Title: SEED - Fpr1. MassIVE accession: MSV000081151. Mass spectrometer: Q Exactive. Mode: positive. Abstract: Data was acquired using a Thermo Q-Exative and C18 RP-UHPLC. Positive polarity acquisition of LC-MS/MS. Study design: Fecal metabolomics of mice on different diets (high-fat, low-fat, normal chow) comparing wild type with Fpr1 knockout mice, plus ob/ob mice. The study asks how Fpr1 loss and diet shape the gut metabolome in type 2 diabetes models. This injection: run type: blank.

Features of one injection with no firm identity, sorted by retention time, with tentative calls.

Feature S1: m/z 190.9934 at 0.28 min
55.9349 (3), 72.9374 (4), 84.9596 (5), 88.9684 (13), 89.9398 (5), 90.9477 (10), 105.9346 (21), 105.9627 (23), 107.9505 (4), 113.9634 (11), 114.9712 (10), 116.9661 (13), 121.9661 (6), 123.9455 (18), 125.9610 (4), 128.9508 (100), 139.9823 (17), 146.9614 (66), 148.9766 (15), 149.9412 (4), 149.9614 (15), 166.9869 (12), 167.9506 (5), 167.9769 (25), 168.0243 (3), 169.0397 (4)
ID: Likely inorganic or metal-containing ion. Estimated probability 0.80.

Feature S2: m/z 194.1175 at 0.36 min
58.0656 (17, C3H8N+ loss of C8H8O2), 89.0598 (1), 107.0490 (2, C7H7O+ loss of C4H9NO), 135.0441 (53, C8H7O2+ loss of C3H9N), 136.0477 (2), 141.9706 (2), 142.9781 (1), 170.9731 (4), 176.9717 (1), 194.1176 (100, precursor)
ID: Tentatively (4-carboxyphenyl)methyl-trimethylazanium, C[N+](C)(C)Cc1ccc(C(=O)O)cc1 (C11H16NO2, [M]+). Estimated probability 0.57.
Candidates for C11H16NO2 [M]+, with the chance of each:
- (4-carboxyphenyl)methyl-trimethylazanium, C[N+](C)(C)Cc1ccc(C(=O)O)cc1, p=0.57
- (3-carboxyphenyl)methyl-trimethylazanium, C[N+](C)(C)Cc1cccc(C(=O)O)c1, p=0.06
- other, p=0.37

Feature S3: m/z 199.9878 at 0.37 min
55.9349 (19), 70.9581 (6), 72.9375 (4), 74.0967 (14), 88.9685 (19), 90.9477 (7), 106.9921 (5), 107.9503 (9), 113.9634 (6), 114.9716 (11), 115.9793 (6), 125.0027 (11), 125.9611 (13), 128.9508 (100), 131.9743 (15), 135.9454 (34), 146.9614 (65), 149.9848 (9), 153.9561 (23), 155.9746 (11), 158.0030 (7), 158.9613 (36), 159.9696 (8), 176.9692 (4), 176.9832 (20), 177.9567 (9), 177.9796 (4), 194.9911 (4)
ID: Likely inorganic or metal-containing ion. Estimated probability 0.80.

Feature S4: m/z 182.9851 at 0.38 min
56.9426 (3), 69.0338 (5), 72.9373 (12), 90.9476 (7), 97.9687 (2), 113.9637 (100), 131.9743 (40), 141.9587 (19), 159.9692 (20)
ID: Likely inorganic or metal-containing ion. Estimated probability 0.80.

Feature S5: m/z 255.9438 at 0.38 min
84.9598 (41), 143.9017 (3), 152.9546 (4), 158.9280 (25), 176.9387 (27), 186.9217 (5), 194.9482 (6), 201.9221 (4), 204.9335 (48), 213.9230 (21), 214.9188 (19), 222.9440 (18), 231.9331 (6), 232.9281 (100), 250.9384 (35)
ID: Likely inorganic or metal-containing ion. Estimated probability 0.80.

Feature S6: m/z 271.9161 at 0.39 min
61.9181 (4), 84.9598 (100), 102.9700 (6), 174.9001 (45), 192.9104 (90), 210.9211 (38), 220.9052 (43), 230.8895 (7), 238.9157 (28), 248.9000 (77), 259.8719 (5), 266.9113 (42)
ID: Likely inorganic or metal-containing ion. Estimated probability 0.80.

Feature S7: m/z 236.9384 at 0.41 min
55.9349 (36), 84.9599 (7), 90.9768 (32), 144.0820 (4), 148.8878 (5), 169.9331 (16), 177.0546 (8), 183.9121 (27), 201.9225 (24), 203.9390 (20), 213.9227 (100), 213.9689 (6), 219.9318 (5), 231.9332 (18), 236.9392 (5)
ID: Likely inorganic or metal-containing ion. Estimated probability 0.80.

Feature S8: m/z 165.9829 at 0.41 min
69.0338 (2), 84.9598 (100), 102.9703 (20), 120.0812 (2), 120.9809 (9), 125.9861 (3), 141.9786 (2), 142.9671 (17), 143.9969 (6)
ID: Likely inorganic or metal-containing ion. Estimated probability 0.80.

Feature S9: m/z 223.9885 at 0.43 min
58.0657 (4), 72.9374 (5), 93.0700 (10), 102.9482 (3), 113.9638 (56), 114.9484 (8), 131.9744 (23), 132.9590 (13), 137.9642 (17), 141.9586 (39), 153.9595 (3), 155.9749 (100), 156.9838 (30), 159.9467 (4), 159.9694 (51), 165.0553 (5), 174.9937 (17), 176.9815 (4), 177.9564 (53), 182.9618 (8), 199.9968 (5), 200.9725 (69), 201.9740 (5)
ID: Likely inorganic or metal-containing ion. Estimated probability 0.80.

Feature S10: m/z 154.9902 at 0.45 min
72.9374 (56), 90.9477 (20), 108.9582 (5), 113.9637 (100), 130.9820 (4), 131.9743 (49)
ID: Likely inorganic or metal-containing ion. Estimated probability 0.80.

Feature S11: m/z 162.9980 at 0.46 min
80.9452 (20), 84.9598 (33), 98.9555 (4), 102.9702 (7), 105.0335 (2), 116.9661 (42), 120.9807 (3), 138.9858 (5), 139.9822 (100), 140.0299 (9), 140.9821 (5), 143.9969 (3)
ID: Likely inorganic or metal-containing ion. A better scan would help confirm this. Estimated probability 0.78.

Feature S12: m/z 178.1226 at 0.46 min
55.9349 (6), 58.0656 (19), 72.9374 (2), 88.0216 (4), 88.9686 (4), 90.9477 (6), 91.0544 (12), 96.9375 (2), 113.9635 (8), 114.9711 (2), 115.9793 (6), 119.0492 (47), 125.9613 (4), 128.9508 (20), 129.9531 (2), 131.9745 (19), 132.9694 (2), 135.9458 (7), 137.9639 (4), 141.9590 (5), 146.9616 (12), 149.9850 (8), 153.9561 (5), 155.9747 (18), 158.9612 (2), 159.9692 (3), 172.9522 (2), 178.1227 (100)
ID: The ion is C11H16NO+.

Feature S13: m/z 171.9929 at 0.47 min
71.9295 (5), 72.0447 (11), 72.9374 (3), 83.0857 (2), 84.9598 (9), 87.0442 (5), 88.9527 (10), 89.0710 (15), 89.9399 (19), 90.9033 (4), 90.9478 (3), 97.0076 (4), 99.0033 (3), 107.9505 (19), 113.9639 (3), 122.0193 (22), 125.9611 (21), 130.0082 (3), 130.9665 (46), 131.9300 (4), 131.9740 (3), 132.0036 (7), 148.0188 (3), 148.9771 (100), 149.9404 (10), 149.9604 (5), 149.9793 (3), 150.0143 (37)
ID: Likely inorganic or metal-containing ion. Estimated probability 0.80.

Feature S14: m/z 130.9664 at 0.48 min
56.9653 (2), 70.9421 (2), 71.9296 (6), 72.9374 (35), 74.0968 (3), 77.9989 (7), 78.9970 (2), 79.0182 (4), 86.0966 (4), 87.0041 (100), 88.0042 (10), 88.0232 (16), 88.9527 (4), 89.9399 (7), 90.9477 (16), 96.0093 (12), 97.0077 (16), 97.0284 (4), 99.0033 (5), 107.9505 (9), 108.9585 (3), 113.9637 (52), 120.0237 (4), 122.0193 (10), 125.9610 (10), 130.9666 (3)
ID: Probably not a sample metabolite as such: iron adduct ion, FeC2H5NO2+. Estimated probability 0.97.

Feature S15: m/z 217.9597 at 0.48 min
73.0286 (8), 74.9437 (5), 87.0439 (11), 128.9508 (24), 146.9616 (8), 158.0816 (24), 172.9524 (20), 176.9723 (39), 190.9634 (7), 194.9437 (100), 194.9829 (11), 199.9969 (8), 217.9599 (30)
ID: Likely inorganic or metal-containing ion. Estimated probability 0.80.
